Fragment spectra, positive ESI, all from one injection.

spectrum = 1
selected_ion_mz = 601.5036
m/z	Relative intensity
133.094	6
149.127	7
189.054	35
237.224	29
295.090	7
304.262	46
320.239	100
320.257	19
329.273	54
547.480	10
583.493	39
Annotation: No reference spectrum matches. No formula scored well. Precursor loses H2O to 583.493. By mass alone: 149.127 C6H17N2O2+. Retention time: 8.8 min.

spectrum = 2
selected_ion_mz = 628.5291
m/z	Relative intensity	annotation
83.085	5	C6H11+
89.059	17
100.081	6
149.132	14
151.095	32
163.154	10
236.138	6
245.154	6
247.247	20
256.261	19	C16H34NO+
265.249	20	C16H34NaO+
282.278	100	C18H36NO+
315.231	36
315.249	10
347.245	13
347.261	21	C22H35O3+
474.378	25
611.455	14
Annotation: Ion formula probably C38H71NNaO4+. Another ion of the same compound would help confirm this. Confidence 0.69. Retention time: 8.8 min.

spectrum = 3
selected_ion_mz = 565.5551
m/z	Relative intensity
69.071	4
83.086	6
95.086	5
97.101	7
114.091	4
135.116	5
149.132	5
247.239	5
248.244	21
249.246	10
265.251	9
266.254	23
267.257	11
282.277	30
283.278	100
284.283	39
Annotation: Ion formula probably C36H71N2O2+. What was isolated is the M+2 isotope of that ion. Retention time: 8.8 min.

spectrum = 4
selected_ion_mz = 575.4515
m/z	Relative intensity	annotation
81.070	16	C6H9+
83.086	21	C6H11+
95.085	30	C7H11+
97.101	23	C7H13+
109.101	15	C8H13+
121.100	21	C9H13+
135.119	20
149.134	18	C11H17+
265.254	14	C18H33O+
282.279	30
283.282	33
284.287	18
359.363	32
377.370	41
377.385	18
395.369	14	C29H47+
395.385	100	C26H51O2+
557.465	18
Annotation: Ion formula probably C32H63O8+. Confidence 0.59. Retention time: 8.8 min.
Structure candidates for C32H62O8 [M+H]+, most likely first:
1-(O-Glucopyranosyl)-3-keto-25R-hexacosanol, CC(O)CCCCCCCCCCCCCCCCCCCCCC(=O)CCOC1OC(CO)C(O)C(O)C1O (0.38)
CC(O)CCCCCCCCCCCCCCCCCCCCCCCC(=O)OC1OC(CO)C(O)C(O)C1O (0.03)
something else (0.59)

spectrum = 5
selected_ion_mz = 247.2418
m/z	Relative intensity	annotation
55.057	20
67.057	40
69.070	10	C5H9+
77.041	36
79.054	91	C6H7+
81.070	44	C6H9+
91.056	43
93.070	100	C7H9+
95.085	32	C7H11+
107.084	65	C8H11+
109.101	25	C8H13+
121.100	51	C9H13+
135.114	52
149.128	11
149.138	18
163.152	15
177.162	21
191.175	20
Annotation: Ion formula probably C18H31+. Possibly formed in the source. Confidence 0.84. Retention time: 8.8 min.

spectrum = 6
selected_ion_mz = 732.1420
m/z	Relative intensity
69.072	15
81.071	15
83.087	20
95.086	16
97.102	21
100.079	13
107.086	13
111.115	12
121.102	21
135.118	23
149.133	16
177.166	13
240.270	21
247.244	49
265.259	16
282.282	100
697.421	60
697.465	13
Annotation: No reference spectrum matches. No formula scored well. By mass alone: 149.133 C11H17+, 135.118 C10H15+, 121.102 C9H13+, 107.086 C8H11+, 97.102 C7H13+, 95.086 C7H11+, 83.087 C6H11+, 81.071 C6H9+. Retention time: 8.8 min.

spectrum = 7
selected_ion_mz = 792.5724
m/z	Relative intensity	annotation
69.072	7
81.071	6	C6H9+
83.086	7	C6H11+
95.087	9	C7H11+
97.102	8	C7H13+
109.102	6	C8H13+
121.103	7	C9H13+
135.117	11	C10H15+
139.110	6	C9H15O+
149.133	10	C11H17+
240.267	7	C16H34N+
247.241	21	C18H31+
265.254	18	C18H33O+
282.281	37	C18H36NO+
339.290	100	C21H39O3+
475.286	25
493.297	11
511.306	7	C24H48O9P+
Annotation: Ion formula probably C42H83NO10P+. Confidence 0.77. Retention time: 8.8 min.

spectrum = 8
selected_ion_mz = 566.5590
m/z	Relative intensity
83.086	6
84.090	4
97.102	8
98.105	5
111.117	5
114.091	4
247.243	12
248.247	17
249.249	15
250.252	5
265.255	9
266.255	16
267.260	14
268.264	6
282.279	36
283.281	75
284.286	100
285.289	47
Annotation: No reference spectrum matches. No formula scored well. By mass alone: 97.102 C7H13+, 83.086 C6H11+. Retention time: 8.8 min.

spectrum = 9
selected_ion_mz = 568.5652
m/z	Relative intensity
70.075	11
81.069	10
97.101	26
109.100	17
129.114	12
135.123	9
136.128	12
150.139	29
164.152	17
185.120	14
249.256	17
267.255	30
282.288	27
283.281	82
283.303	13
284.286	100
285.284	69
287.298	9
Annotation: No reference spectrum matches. No formula scored well. By mass alone: 97.101 C7H13+. Retention time: 8.8 min.

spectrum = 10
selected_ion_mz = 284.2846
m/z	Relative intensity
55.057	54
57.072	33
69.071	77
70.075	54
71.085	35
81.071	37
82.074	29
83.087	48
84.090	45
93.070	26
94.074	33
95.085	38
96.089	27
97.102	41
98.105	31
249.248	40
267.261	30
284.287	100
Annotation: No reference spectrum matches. No formula scored well. Precursor loses H2O + NH3 to 249.248. By mass alone: 83.087 C6H11+, 81.071 C6H9+, 71.085 C5H11+, 69.071 C5H9+. Retention time: 8.8 min.

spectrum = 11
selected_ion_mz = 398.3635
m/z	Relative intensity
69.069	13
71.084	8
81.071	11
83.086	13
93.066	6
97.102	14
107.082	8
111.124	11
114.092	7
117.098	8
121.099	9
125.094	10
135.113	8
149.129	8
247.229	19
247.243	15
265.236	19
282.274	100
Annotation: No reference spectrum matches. No formula scored well. By mass alone: 97.102 C7H13+, 83.086 C6H11+, 81.071 C6H9+, 71.084 C5H11+, 69.069 C5H9+. Retention time: 8.8 min.

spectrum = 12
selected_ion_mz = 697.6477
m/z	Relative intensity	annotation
100.113	8	C6H14N+
364.357	21	C24H46NO+
379.364	12
380.354	12	C24H46NO2+
381.383	36	C24H49N2O+
397.375	22
574.526	4
643.618	52	C42H79N2O2+
661.622	100	C42H81N2O3+
679.587	8
679.642	44	C42H83N2O4+
697.641	85	C42H85N2O5+ (precursor)
Annotation: Likely formula C42H84N2O5 ([M+H]+, ion C42H85N2O5+). Confidence 0.84. Retention time: 8.8 min.

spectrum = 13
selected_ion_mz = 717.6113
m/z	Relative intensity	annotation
105.070	5	C8H9+
372.327	10	C25H42NO+
382.312	9	C26H40NO+
384.327	32	C26H42NO+
399.340	8	C26H43N2O+
400.320	11	C26H42NO2+
401.353	19	C26H45N2O+
417.343	18
663.581	55	C44H75N2O2+
681.590	100	C44H77N2O3+
699.601	30	C44H79N2O4+
717.610	47	C44H81N2O5+ (precursor)
Annotation: Likely formula C44H80N2O5 ([M+H]+, ion C44H81N2O5+). Confidence 0.73. Retention time: 8.8 min.

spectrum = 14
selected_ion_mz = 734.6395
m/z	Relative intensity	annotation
105.071	8	C8H9+
355.302	7	C25H39O+
372.326	17
382.310	12
384.328	40	C26H42NO+
399.340	25	C26H43N2O+
400.330	10
401.352	29	C26H45N2O+
417.348	24	C26H45N2O2+
435.356	7	C26H47N2O3+
663.571	79	C40H75N2O5+
681.547	14
681.589	100	C44H77N2O3+
699.416	9
699.597	25
699.633	9
717.578	7
717.602	84
Annotation: Ion formula probably C44H84N3O5+. Another ion of the same compound would help confirm this. Confidence 0.77. Retention time: 8.9 min.

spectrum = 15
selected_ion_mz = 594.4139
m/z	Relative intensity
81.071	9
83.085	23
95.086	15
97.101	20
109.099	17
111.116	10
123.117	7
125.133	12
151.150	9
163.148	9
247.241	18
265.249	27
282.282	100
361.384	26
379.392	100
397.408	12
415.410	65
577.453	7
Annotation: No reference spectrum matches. No formula scored well. By mass alone: 163.148 C12H19+, 125.133 C9H17+, 123.117 C9H15+, 111.116 C8H15+, 97.101 C7H13+, 95.086 C7H11+, 83.085 C6H11+, 81.071 C6H9+. Retention time: 8.9 min.

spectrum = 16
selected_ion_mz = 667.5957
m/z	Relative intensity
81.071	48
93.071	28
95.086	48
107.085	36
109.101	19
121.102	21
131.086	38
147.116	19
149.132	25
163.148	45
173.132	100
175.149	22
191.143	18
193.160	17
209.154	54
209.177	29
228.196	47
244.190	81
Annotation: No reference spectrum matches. Formula candidates: C40H79N2O5+ 0.20. By mass alone: 121.102 C9H13+, 95.086 C7H11+, 93.071 C7H9+, 81.071 C6H9+. Retention time: 8.9 min.

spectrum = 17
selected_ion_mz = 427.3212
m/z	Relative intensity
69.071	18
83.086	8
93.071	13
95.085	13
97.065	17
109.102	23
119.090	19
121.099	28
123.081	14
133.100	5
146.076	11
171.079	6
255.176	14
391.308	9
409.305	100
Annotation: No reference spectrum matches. Formula candidates: C26H44NaO3+ 0.16. By mass alone: 109.102 C8H13+, 93.071 C7H9+, 83.086 C6H11+, 69.071 C5H9+. Retention time: 8.9 min.

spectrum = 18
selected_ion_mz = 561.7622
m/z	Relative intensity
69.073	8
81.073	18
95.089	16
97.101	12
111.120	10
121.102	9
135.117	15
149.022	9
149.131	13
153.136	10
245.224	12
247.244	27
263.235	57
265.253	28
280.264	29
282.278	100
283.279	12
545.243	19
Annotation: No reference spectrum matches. No formula scored well. By mass alone: 135.117 C10H15+, 121.102 C9H13+, 97.101 C7H13+. Retention time: 8.9 min.

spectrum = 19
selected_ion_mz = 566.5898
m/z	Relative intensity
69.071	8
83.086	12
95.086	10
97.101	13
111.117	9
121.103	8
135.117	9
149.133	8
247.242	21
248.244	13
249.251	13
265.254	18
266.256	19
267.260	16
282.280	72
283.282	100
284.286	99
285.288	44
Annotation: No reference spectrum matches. No formula scored well. By mass alone: 135.117 C10H15+, 121.103 C9H13+, 111.117 C8H15+, 97.101 C7H13+, 95.086 C7H11+, 83.086 C6H11+, 69.071 C5H9+. Retention time: 8.9 min.

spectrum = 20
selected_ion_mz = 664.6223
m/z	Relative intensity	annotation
83.086	7	C6H11+
95.088	8
109.102	6	C8H13+
111.121	7
155.109	11
175.146	8
179.140	6
229.140	11
247.245	13
282.276	17
313.268	9
329.321	11	C24H41+
347.331	17	C24H43O+
365.351	10
383.352	100	C24H47O3+
467.361	10
611.460	8
611.481	8
Annotation: Ion formula probably C42H82NO4+. Confidence 0.68. Retention time: 8.9 min.

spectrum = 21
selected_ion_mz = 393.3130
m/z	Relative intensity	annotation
69.071	18	C5H9+
95.083	7
109.104	8
155.085	7	C12H11+
193.102	8	C15H13+
209.130	13
211.149	10	C16H19+
223.151	8
227.143	14	C16H19O+
235.148	14	C18H19+
241.157	11	C17H21O+
249.163	32	C19H21+
250.168	10
251.179	11	C19H23+
267.174	23	C19H23O+
291.207	8
305.226	12	C23H29+
375.301	100
Annotation: Likely formula C28H40O ([M+H]+, ion C28H41O+). Confidence 0.73. Retention time: 8.9 min.

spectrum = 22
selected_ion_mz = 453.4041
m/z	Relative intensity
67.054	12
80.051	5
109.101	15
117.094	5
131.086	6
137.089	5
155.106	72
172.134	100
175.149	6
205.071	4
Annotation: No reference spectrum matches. Formula candidates: C27H53N2O3+ 0.86. The first would be C27H52N2O3 as [M+H]+. Assuming C27H53N2O3+: fragments: 175.149 C13H19+, 172.134 C9H18NO2+, 155.106 C9H15O2+, 131.086 C10H11+, 109.101 C8H13+, 67.054 C5H7+. Retention time: 8.9 min.

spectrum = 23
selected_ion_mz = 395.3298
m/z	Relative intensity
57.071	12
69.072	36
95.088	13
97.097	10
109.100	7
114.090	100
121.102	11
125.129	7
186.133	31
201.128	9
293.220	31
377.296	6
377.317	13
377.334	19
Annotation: Ion formula probably C26H44NaO+. Another ion of the same compound would help confirm this. Retention time: 8.9 min.

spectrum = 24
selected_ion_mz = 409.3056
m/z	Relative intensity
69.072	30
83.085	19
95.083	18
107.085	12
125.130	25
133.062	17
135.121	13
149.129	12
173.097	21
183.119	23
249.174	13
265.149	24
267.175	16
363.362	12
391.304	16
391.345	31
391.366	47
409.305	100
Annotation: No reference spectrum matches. No formula scored well. By mass alone: 83.085 C6H11+. Retention time: 8.9 min.

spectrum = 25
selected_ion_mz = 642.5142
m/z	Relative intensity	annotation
89.060	16	C4H9O2+
133.084	11
177.111	5	C8H17O4+
276.234	3	C18H30NO+
277.237	4	C15H33O4+
282.275	5
299.294	5	C19H39O2+
319.279	3
343.323	5	C21H43O3+
360.329	8
361.326	8
415.240	3
589.437	6
589.488	7
607.410	10
607.466	7
625.485	37	C33H69O10+
642.512	100	C33H72NO10+ (precursor)
Annotation: Ion formula probably C33H72NO10+. This spectrum alone may not be enough to confirm it. Confidence 0.62. Retention time: 8.9 min.

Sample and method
Source given for the study: unidentified soil organisms
Acquired on: TripleTOF 5600
Material: soil
Method: positive mode, TripleTOF 5600
Study: Nitrogen deposition soil samples
Keywords: untargeted soil metabolomics
Accession: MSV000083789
